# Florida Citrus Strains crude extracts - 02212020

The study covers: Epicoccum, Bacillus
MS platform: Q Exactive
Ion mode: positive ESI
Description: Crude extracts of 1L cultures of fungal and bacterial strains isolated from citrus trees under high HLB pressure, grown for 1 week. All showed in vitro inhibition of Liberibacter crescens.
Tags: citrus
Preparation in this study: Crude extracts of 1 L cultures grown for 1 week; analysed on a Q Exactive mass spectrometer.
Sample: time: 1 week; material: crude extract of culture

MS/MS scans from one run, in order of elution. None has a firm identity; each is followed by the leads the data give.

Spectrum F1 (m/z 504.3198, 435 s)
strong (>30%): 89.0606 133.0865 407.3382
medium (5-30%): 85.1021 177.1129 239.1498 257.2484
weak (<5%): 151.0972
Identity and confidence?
[M+NH4]+ of C22H46O9S; a weak lead is C12-alkyl-5-ethoxy-sulfate, CCCCCCCCCCCCOCCOCCOCCOCCOCCOS(=O)(=O)O or something close to it.
Ranked candidates for C22H46O9S [M+NH4]+: C12-alkyl-5-ethoxy-sulfate, CCCCCCCCCCCCOCCOCCOCCOCCOCCOS(=O)(=O)O 0.43 | none of these 0.57
Annotated peaks: m/z 407.3382 C22H47O6+ (H3NO3S lost) | m/z 257.2484 C16H33O2+ | m/z 239.1498 C10H23O6+ | m/z 177.1129 C8H17O4+ | m/z 151.0972 C6H15O4+ | m/z 133.0865 C6H13O3+ | m/z 89.0606 C4H9O2+ | m/z 85.1021 C6H13+

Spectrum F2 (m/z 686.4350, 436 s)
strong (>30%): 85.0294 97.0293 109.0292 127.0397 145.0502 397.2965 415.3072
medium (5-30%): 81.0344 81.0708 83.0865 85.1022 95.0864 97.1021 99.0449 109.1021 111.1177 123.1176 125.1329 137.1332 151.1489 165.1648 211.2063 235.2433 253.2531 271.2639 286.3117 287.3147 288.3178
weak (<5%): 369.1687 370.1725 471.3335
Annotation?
Best ion formula, uncertain: C32H64NO14+. Likely class: Glycerolipids.
Annotated peaks: m/z 415.3072 C23H43O6+ | m/z 370.1725 C14H28NO10+ | m/z 286.3117 C18H40NO+ | m/z 271.2639 C17H35O2+ | m/z 253.2531 C17H33O+ | m/z 235.2433 C17H31+ | m/z 211.2063 C14H27O+ | m/z 165.1648 C12H21+ | m/z 151.1489 C11H19+ | m/z 145.0502 C6H9O4+ | m/z 137.1332 C10H17+ | m/z 127.0397 C6H7O3+ | m/z 125.1329 C9H17+ | m/z 123.1176 C9H15+ | m/z 111.1177 C8H15+ | m/z 109.1021 C8H13+ | m/z 109.0292 C6H5O2+ | m/z 99.0449 C5H7O2+ | m/z 97.1021 C7H13+ | m/z 97.0293 C5H5O2+ | m/z 95.0864 C7H11+ | m/z 85.1022 C6H13+ | m/z 85.0294 C4H5O2+ | m/z 83.0865 C6H11+ | m/z 81.0708 C6H9+ | m/z 81.0344 C5H5O+

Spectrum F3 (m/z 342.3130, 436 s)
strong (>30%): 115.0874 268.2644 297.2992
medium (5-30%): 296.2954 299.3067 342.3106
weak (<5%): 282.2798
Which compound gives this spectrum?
Precursor loses HNCO to 299.3067. Small ions: 115.0874 C5H11N2O+.

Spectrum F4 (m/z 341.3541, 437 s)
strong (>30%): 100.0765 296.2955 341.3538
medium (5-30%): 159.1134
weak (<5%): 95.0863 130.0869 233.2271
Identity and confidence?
Likely formula C21H44N2O ([M+H]+, ion C21H45N2O+).
Ranked candidates for C21H44N2O [M+H]+: N-[3-(dimethylamino)propyl]hexadecanamide, CCCCCCCCCCCCCCCC(=O)NCCCN(C)C 0.38 | N-[2-(dimethylamino)ethyl]heptadecanamide, CCCCCCCCCCCCCCCCC(=O)NCCN(C)C 0.06 | N-[2-(dimethylamino)ethyl]-N-methylhexadecanamide, CCCCCCCCCCCCCCCC(=O)N(C)CCN(C)C 0.04 | none of these 0.52
Annotated peaks: m/z 341.3538 C21H45N2O+ precursor | m/z 296.2955 C19H38NO+ (C2H7N lost) | m/z 100.0765 C5H10NO+ | m/z 95.0863 C7H11+

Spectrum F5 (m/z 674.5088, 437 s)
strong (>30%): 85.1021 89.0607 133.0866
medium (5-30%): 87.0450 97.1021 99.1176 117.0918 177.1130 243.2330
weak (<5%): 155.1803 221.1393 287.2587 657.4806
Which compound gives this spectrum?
[M+NH4]+ of C33H68O12; a weak lead is CCCCCCCCCCCOCCOCCOCCOCCOCCOCCOCCOCCOCCOCCOCCO or something close to it.
Ranked candidates for C33H68O12 [M+NH4]+: CCCCCCCCCCCOCCOCCOCCOCCOCCOCCOCCOCCOCCOCCOCCO 0.62 | none of these 0.38
Annotated peaks: m/z 657.4806 C33H69O12+ (NH3 lost) | m/z 287.2587 C17H35O3+ | m/z 243.2330 C15H31O2+ | m/z 221.1393 C10H21O5+ | m/z 177.1130 C8H17O4+ | m/z 155.1803 C11H23+ | m/z 133.0866 C6H13O3+ | m/z 117.0918 C6H13O2+ | m/z 99.1176 C7H15+ | m/z 97.1021 C7H13+ | m/z 89.0607 C4H9O2+ | m/z 87.0450 C4H7O2+ | m/z 85.1021 C6H13+

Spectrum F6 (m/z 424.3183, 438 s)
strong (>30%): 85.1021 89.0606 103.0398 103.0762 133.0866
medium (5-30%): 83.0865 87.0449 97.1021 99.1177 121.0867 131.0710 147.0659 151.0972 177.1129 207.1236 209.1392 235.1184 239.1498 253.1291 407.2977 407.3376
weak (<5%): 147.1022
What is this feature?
Small ions: 151.0972 C6H15O4+, 133.0866 C6H13O3+, 131.0710 C6H11O3+, 121.0867 C5H13O3+, 103.0762 C5H11O2+, 103.0398 C4H7O3+, 99.1177 C7H15+, 97.1021 C7H13+, 89.0606 C4H9O2+, 87.0449 C4H7O2+, 85.1021 C6H13+, 83.0865 C6H11+. Possible markers: 133.0866 (polyethylene glycol unit), 89.0606 (polyethylene glycol unit).

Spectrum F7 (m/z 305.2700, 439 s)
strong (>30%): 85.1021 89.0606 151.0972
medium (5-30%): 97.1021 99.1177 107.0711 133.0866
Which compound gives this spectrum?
[M+H]+ of C17H36O4; probably 2-[2-(2-undecoxyethoxy)ethoxy]ethanol, CCCCCCCCCCCOCCOCCOCCO or a near isomer. Likely class: Organooxygen compounds.
Ranked candidates for C17H36O4 [M+H]+: 2-[2-(2-undecoxyethoxy)ethoxy]ethanol, CCCCCCCCCCCOCCOCCOCCO 0.71 | 2-[2-[2-(8-methyldecoxy)ethoxy]ethoxy]ethanol, CCC(C)CCCCCCCOCCOCCOCCO 0.03 | none of these 0.26
Annotated peaks: m/z 151.0972 C6H15O4+ | m/z 107.0711 C4H11O3+ | m/z 99.1177 C7H15+ | m/z 97.1021 C7H13+ | m/z 85.1021 C6H13+

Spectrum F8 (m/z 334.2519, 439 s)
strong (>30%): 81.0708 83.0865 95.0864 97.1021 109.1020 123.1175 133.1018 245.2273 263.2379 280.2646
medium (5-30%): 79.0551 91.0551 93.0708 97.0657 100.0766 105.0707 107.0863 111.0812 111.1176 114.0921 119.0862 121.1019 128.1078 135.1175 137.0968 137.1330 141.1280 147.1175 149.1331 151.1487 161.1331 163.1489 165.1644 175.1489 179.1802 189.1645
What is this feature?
Small ions: 165.1644 C12H21+, 163.1489 C12H19+, 161.1331 C12H17+, 151.1487 C11H19+, 149.1331 C11H17+, 147.1175 C11H15+, 141.1280 C9H17O+, 137.1330 C10H17+, 135.1175 C10H15+, 133.1018 C10H13+, 128.1078 C7H14NO+, 123.1175 C9H15+, 121.1019 C9H13+, 119.0862 C9H11+, 114.0921 C6H12NO+, 111.1176 C8H15+, 111.0812 C7H11O+, 109.1020 C8H13+, 107.0863 C8H11+, 105.0707 C8H9+, 100.0766 C5H10NO+, 97.1021 C7H13+, 97.0657 C6H9O+, 95.0864 C7H11+, 93.0708 C7H9+, 91.0551 C7H7+, 83.0865 C6H11+, 81.0708 C6H9+, 79.0551 C6H7+.

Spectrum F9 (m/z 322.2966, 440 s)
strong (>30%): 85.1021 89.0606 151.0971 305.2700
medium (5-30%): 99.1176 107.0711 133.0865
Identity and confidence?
[M+NH4]+ of C17H36O4; a weak lead is 2-[2-(2-undecoxyethoxy)ethoxy]ethanol, CCCCCCCCCCCOCCOCCOCCO or something close to it.
Ranked candidates for C17H36O4 [M+NH4]+: 2-[2-(2-undecoxyethoxy)ethoxy]ethanol, CCCCCCCCCCCOCCOCCOCCO 0.69 | 2-[2-[2-(9-methyldecoxy)ethoxy]ethoxy]ethanol, CC(C)CCCCCCCCOCCOCCOCCO 0.07 | none of these 0.24
Annotated peaks: m/z 305.2700 C17H37O4+ (NH3 lost) | m/z 151.0971 C6H15O4+ | m/z 107.0711 C4H11O3+ | m/z 99.1176 C7H15+ | m/z 85.1021 C6H13+

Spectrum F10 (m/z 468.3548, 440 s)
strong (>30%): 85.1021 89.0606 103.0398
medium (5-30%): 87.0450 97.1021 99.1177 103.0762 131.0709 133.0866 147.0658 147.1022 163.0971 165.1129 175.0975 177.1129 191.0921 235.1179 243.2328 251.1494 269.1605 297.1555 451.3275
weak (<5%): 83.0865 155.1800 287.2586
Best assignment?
[M+NH4]+ of C23H46O8; a weak lead is CCCCCCCCCCCOCCOCCOCCOCCOCCOCC(=O)O or something close to it.
Ranked candidates for C23H46O8 [M+NH4]+: CCCCCCCCCCCOCCOCCOCCOCCOCCOCC(=O)O 0.54 | none of these 0.46
Annotated peaks: m/z 451.3275 C23H47O8+ (NH3 lost) | m/z 297.1555 C12H25O8+ | m/z 287.2586 C17H35O3+ | m/z 269.1605 C11H25O7+ | m/z 251.1494 C11H23O6+ | m/z 243.2328 C15H31O2+ | m/z 191.0921 C8H15O5+ | m/z 177.1129 C8H17O4+ | m/z 175.0975 C8H15O4+ | m/z 165.1129 C7H17O4+ | m/z 163.0971 C7H15O4+ | m/z 155.1800 C11H23+ | m/z 147.1022 C7H15O3+ | m/z 147.0658 C6H11O4+ | m/z 133.0866 C6H13O3+ | m/z 131.0709 C6H11O3+ | m/z 103.0762 C5H11O2+ | m/z 103.0398 C4H7O3+ | m/z 99.1177 C7H15+ | m/z 97.1021 C7H13+ | m/z 89.0606 C4H9O2+ | m/z 87.0450 C4H7O2+ | m/z 85.1021 C6H13+ | m/z 83.0865 C6H11+

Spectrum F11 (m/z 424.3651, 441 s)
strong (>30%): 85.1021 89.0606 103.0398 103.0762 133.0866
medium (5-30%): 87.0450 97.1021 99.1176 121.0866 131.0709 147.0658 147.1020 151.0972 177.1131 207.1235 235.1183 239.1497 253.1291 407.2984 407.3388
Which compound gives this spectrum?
[M+NH4]+ of C22H46O6; a weak lead is Laureth-5, CCCCCCCCCCCCOCCOCCOCCOCCOCCO or something close to it.
Ranked candidates for C22H46O6 [M+NH4]+: Laureth-5, CCCCCCCCCCCCOCCOCCOCCOCCOCCO 0.58 | CCCCCCCCCCC(C)OCCOCCOCCOCCOCCO 0.09 | CCCCCCCCC(C)CCOCCOCCOCCOCCOCCO 0.04 | none of these 0.29
Annotated peaks: m/z 407.3388 C22H47O6+ (NH3 lost) | m/z 239.1497 C10H23O6+ | m/z 207.1235 C9H19O5+ | m/z 151.0972 C6H15O4+ | m/z 147.1020 C7H15O3+ | m/z 147.0658 C6H11O4+ | m/z 131.0709 C6H11O3+ | m/z 121.0866 C5H13O3+ | m/z 103.0762 C5H11O2+ | m/z 103.0398 C4H7O3+ | m/z 99.1176 C7H15+ | m/z 97.1021 C7H13+ | m/z 87.0450 C4H7O2+ | m/z 85.1021 C6H13+

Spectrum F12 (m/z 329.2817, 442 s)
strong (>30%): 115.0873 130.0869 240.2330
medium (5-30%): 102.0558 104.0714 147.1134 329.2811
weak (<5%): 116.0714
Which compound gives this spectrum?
Likely formula C18H36N2O3 ([M+H]+, ion C18H37N2O3+). Likely class: Carboxylic acids and derivatives.
Annotated peaks: m/z 329.2811 C18H37N2O3+ precursor | m/z 240.2330 C15H30NO+ (C3H7NO2 lost) | m/z 147.1134 C6H15N2O2+ | m/z 130.0869 C6H12NO2+ | m/z 116.0714 C5H10NO2+ | m/z 115.0873 C5H11N2O+ | m/z 104.0714 C4H10NO2+ | m/z 102.0558 C4H8NO2+

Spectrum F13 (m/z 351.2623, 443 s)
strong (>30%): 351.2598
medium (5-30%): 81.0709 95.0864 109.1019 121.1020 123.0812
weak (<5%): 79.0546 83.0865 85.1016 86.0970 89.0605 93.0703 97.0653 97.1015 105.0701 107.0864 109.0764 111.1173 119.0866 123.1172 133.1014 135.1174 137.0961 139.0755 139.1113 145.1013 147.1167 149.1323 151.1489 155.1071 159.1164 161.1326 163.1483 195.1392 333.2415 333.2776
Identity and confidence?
Small ions: 151.1489 C11H19+, 135.1174 C10H15+, 133.1014 C10H13+, 123.1172 C9H15+, 123.0812 C8H11O+, 121.1020 C9H13+, 119.0866 C9H11+, 111.1173 C8H15+, 109.1019 C8H13+, 109.0764 C6H9N2+, 107.0864 C8H11+, 105.0701 C8H9+, 97.1015 C7H13+, 97.0653 C6H9O+, 95.0864 C7H11+, 93.0703 C7H9+, 89.0605 C4H9O2+, 86.0970 C5H12N+, 85.1016 C6H13+, 83.0865 C6H11+, 81.0709 C6H9+, 79.0546 C6H7+. Possible markers: 89.0605 (polyethylene glycol unit), 86.0970 (leucine or isoleucine immonium).

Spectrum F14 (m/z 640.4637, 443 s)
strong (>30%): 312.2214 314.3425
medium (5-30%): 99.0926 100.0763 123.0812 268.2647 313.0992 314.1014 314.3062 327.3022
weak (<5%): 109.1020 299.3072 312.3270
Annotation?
Small ions: 123.0812 C8H11O+, 100.0763 C5H10NO+, 99.0926 C5H11N2+.

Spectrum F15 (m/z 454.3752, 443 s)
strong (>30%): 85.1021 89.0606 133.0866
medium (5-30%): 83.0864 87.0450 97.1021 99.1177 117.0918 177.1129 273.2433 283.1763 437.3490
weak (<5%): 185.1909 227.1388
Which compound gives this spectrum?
[M+NH4]+ of C23H48O7; a weak lead is CCCCCCCCCCCOCCOCCOCCOCCOCCOCCO or something close to it. Likely class: Organooxygen compounds.
Ranked candidates for C23H48O7 [M+NH4]+: CCCCCCCCCCCOCCOCCOCCOCCOCCOCCO 0.64 | none of these 0.36
Annotated peaks: m/z 437.3490 C23H49O7+ (NH3 lost) | m/z 283.1763 C12H27O7+ | m/z 185.1909 C12H25O+ | m/z 177.1129 C8H17O4+ | m/z 133.0866 C6H13O3+ | m/z 117.0918 C6H13O2+ | m/z 99.1177 C7H15+ | m/z 97.1021 C7H13+ | m/z 89.0606 C4H9O2+ | m/z 87.0450 C4H7O2+ | m/z 85.1021 C6H13+ | m/z 83.0864 C6H11+

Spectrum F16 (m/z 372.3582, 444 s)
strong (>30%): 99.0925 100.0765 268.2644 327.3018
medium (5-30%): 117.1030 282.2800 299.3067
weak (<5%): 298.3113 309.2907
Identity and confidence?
Best ion formula, uncertain: C21H46N3O2+.
Annotated peaks: m/z 327.3018 C19H39N2O2+ (C2H7N lost) | m/z 309.2907 C19H37N2O+ (C2H9NO lost) | m/z 299.3067 C18H39N2O+ (C3H7NO lost) | m/z 298.3113 C19H40NO+ (C2H6N2O lost) | m/z 282.2800 C18H36NO+ (C3H10N2O lost) | m/z 268.2644 C17H34NO+ | m/z 117.1030 C5H13N2O+ | m/z 100.0765 C5H10NO+ | m/z 99.0925 C5H11N2+
